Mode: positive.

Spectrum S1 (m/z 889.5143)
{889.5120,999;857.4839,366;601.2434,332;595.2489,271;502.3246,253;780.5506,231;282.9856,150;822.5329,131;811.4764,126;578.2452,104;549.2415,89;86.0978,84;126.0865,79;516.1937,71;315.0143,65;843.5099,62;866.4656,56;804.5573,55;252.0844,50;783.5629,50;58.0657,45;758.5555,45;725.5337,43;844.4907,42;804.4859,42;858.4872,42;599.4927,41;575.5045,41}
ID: Precursor loses CH4O to 857.4839, CH3NO to 844.4907, CH2O2 to 843.5099. Low-mass fragments fit 58.0657 C3H8N+. No formula scored well. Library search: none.

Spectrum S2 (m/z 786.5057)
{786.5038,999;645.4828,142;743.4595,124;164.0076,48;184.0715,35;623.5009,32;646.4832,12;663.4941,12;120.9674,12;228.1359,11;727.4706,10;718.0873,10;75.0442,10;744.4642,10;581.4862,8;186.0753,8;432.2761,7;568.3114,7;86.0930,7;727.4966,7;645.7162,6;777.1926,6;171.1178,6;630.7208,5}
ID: Precursor loses C2H8NO4P to 645.4828. Low-mass fragments fit 75.0442 C3H7O2+. No formula scored well. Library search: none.

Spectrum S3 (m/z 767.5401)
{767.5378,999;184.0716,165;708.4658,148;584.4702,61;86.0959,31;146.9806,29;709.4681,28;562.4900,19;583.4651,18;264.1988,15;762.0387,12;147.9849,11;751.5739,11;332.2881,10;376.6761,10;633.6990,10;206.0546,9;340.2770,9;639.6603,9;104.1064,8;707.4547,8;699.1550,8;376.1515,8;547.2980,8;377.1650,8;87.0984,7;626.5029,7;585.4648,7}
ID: Precursor loses C3H9N to 708.4658. Low-mass fragments fit 104.1064 C5H14NO+, 86.0959 C5H12N+. No formula scored well. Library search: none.

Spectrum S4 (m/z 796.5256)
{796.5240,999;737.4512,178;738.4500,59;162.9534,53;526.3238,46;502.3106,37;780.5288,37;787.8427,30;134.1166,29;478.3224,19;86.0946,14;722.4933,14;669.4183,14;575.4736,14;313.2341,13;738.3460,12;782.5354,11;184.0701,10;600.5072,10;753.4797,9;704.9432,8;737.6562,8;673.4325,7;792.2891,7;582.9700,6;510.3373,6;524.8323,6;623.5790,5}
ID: Precursor loses C3H9N to 737.4512. Low-mass fragments fit 134.1166 C6H16NO2+. No formula scored well. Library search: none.

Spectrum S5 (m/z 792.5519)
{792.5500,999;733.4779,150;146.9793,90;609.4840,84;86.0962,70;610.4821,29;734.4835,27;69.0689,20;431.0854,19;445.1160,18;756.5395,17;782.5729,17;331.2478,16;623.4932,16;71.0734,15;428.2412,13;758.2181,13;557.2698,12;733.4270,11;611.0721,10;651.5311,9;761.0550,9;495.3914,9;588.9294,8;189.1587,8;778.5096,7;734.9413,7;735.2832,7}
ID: Precursor loses C3H9N to 733.4779. Fragments: 733.4779 C40H71NaO8P+, 495.3914 C28H57NaO3P+, 331.2478 C18H35O5+, 86.0962 C5H12N+, 69.0689 C5H9+. Likely formula C43H80NO8P ([M+Na]+, ion C43H80NNaO8P+).

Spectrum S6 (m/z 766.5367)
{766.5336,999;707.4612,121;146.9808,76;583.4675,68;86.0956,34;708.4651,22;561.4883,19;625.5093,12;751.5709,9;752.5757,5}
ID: Precursor loses C3H9N to 707.4612. Low-mass fragments fit 86.0956 C5H12N+. Often a marker: 86.0956 (leucine or isoleucine immonium); isomers are possible. No formula scored well. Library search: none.

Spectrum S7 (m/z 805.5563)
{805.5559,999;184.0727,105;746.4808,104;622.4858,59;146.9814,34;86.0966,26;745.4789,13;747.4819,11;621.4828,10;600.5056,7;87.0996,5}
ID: Precursor loses C3H9N to 746.4808. Low-mass fragments fit 86.0966 C5H12N+. No formula scored well. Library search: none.

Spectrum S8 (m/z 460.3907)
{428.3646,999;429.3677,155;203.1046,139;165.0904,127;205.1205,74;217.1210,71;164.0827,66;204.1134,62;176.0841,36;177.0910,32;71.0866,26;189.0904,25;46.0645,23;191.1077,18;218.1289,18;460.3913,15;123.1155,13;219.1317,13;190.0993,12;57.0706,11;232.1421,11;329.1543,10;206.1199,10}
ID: Precursor loses CH4O to 428.3646. Candidate ion formulas, none certain: C28H50N3O2+ (score 0.08, explains 85%). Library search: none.

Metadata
Species: Homo sapiens
Instrument: 6545 Q-TOF LC/MS
Project: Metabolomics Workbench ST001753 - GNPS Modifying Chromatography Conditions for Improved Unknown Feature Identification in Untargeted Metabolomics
